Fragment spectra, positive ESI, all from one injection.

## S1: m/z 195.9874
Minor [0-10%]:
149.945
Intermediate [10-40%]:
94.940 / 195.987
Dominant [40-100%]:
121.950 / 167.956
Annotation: Reads as inorganic or metal-containing ion. Confidence 0.80. Retention time: 16 s.

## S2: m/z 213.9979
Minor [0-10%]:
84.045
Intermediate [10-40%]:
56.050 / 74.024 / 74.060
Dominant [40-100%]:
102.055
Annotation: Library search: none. No confident formula. Retention time: 16 s.

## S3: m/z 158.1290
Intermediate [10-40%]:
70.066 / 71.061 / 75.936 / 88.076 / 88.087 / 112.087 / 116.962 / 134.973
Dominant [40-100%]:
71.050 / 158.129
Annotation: Tentative composition C7H16N3O+. May be an in-source fragment. Confidence 0.84. Retention time: 17 s.

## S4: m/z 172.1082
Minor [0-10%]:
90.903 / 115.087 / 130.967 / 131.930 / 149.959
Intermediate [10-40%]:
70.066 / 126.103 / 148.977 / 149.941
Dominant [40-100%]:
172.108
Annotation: Ion C7H14N3O2+, likely [M+H]+ of C7H13N3O2; structure open. Retention time: 17 s.

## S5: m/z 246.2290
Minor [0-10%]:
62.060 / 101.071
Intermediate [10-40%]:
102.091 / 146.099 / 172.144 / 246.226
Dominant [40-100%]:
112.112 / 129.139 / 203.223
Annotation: Tentative composition C11H28N5O+. Confidence 0.68. Retention time: 23 s.
Ranked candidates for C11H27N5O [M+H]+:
3-[4-(3-aminopropylamino)butylamino]propylurea, NCCCNCCCCNCCCNC(N)=O (in silico) 14%
something else 86%

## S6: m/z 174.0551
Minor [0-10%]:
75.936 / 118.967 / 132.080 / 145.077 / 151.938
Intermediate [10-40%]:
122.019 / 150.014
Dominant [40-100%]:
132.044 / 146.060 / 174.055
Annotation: The ion is C10H8NO2+. This scan alone may not settle the call. Confidence 0.98. Retention time: 29 s.

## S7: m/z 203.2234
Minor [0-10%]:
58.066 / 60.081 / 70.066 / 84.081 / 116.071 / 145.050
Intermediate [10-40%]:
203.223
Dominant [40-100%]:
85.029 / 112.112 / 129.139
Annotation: [M+H]+ of C10H26N4: Spermine, NCCCNCCCCNCCCN. Much of the strong signal is not assigned to this ion. Retention time: 29 s.

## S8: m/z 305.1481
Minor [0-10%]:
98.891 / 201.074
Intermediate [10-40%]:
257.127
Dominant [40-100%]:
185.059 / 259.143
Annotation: Tentative composition C14H22N2NaO4+. Confidence 0.52. Retention time: 29 s.

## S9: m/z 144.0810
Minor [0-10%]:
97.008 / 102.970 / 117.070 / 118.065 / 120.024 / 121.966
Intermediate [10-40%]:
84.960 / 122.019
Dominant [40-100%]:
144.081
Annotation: Tentative composition C10H10N+. May be an in-source fragment. Retention time: 42 s.

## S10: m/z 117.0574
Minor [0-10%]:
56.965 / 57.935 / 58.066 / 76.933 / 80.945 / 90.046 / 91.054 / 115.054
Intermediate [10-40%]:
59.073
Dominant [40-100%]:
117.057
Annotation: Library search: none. No confident formula. Losses from the precursor: HCN to 90.046. Retention time: 43 s.

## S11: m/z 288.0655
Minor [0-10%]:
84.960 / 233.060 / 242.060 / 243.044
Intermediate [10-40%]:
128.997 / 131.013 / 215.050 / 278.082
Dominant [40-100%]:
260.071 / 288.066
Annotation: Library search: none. Tentative formulas, best first: C18H10NO3+, score 0.19. Losses from the precursor: CO to 260.071. Retention time: 43 s.

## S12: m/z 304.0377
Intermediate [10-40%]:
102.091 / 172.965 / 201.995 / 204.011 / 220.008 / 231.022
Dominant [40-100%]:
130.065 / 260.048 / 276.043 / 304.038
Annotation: Tentative composition C15H11ClNO4+. Confidence 0.81. Retention time: 43 s.

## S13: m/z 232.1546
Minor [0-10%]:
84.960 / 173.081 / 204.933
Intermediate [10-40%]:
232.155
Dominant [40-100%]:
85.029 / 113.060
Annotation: Ion C11H22NO4+, likely [M]+ of C11H22NO4; structure open. Confidence 0.83. Retention time: 46 s.
Ranked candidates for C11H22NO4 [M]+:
CCOC(=O)CC(C[N+](C)(C)C)OC(C)=O (in silico) 20%
something else 80%

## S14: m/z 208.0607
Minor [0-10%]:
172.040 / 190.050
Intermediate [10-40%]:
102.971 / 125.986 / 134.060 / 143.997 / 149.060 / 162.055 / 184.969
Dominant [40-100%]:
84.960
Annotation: Probably not a sample metabolite as such: calcium adduct ion, CaC4H14N3O4+. Confidence 0.63. Retention time: 56 s.

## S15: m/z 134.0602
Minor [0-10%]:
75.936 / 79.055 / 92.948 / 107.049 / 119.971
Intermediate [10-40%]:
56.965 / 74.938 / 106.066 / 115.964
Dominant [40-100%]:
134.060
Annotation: The ion is C8H8NO+. Retention time: 57 s.

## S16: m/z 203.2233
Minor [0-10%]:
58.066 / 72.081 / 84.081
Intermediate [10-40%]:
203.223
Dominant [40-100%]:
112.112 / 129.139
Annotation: The ion is C10H27N4+. Retention time: 59 s.

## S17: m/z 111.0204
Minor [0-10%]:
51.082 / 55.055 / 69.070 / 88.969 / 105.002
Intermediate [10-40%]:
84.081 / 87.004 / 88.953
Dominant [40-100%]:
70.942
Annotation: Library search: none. No confident formula. Retention time: 64 s.

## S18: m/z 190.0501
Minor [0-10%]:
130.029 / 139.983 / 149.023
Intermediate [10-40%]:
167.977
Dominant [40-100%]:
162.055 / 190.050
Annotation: [M+H]+ of C10H7NO3; probably Kynurenic acid, O=C(O)c1cc(=O)c2ccccc2[nH]1 or a near isomer. Likely class: Quinolines and derivatives. Confidence 0.76. Retention time: 79 s.
Ranked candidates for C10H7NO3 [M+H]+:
Kynurenic acid, O=C(O)c1cc(=O)c2ccccc2[nH]1 38%
something else 62%

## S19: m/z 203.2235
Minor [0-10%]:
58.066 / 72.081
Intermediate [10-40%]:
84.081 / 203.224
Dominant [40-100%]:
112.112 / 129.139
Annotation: Ion C10H27N4+, likely [M+H]+ of C10H26N4; structure open. Confidence 1.00. Retention time: 120 s.
Ranked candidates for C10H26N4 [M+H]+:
Spermine, NCCCNCCCCNCCCN 30%
something else 70%

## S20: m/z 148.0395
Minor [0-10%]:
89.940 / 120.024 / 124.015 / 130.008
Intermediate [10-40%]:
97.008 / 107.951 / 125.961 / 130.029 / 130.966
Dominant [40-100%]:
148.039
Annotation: Ion C8H6NO2+, likely [M+H]+ of C8H5NO2; structure open. Retention time: 123 s.

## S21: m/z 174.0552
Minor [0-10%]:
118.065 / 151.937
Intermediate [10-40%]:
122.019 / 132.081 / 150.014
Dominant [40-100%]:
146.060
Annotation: Ion C10H8NO2+, likely [M+H]+ of C10H7NO2; structure open. This scan alone may not settle the call. Confidence 0.92. Retention time: 144 s.
Ranked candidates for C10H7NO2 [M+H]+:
2-quinolinecarboxylic acid, O=C(O)c1ccc2ccccc2n1 44%
something else 56%

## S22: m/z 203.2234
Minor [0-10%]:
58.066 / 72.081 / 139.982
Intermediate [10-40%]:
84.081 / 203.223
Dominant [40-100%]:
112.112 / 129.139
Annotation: Ion C10H27N4+, likely [M+H]+ of C10H26N4; structure open. Confidence 1.00. Retention time: 150 s.
Ranked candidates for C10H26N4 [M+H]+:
Spermine, NCCCNCCCCNCCCN 30%
something else 70%

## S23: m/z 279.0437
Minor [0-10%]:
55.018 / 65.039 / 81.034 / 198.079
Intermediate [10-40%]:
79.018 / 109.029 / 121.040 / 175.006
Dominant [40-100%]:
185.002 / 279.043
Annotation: Reads as metal adduct ion. Confidence 0.59. Retention time: 168 s.

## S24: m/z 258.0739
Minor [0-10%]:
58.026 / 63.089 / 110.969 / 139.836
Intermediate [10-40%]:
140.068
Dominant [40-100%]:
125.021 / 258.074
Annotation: Tentative composition C12H13NNaO4+. Confidence 0.83. Retention time: 173 s.

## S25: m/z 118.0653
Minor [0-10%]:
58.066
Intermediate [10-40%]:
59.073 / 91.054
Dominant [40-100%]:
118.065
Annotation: The ion is C8H8N+. Retention time: 179 s.

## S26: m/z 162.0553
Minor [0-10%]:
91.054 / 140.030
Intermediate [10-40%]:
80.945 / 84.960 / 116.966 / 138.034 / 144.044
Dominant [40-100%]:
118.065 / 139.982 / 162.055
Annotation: [M+H]+ of C9H7NO2; a weak lead is Indole-3-carboxylic acid, O=C(O)c1c[nH]c2ccccc12 or something close to it. Retention time: 180 s.

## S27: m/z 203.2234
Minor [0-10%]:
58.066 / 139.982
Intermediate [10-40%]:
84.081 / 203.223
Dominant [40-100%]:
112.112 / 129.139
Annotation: The ion is C10H27N4+. Likely class: Organonitrogen compounds. Confidence 1.00. Retention time: 180 s.

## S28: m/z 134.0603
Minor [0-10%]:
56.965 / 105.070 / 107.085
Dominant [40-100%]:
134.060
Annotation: Tentative composition C8H8NO+. Retention time: 196 s.

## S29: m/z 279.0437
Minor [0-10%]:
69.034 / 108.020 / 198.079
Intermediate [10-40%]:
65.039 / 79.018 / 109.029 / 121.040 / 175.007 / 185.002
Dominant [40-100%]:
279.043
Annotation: Reads as metal adduct ion. Confidence 0.59. Retention time: 199 s.

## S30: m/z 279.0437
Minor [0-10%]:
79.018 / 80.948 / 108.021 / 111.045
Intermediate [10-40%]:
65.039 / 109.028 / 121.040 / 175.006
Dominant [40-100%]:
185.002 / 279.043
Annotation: Reads as metal adduct ion. Confidence 0.59. Retention time: 229 s.

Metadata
MS platform: Q Exactive
Run type: standard
Method: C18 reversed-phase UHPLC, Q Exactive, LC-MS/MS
Material: Sigma chemical standard mixture
Study: ONR - Primary - Standards
